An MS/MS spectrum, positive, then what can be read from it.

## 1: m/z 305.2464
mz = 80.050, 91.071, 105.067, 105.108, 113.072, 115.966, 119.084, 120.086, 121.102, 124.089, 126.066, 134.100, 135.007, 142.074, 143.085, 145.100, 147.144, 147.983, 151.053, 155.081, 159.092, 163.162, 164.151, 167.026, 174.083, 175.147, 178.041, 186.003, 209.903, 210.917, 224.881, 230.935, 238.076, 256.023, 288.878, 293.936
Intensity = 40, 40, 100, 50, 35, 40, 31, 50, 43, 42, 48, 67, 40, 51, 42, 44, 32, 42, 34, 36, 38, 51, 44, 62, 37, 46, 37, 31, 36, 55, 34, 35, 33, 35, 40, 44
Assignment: Ion formula probably C20H33O2+. Eluted at 413 s.

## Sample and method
Sample origin: Mus musculus
MS platform: impact
Sample metadata: method: C18 RP-UHPLC, Bruker Maxis Impact, positive ESI; material: caecum tissue; extract: methanol-water (1:1); health: healthy
Title: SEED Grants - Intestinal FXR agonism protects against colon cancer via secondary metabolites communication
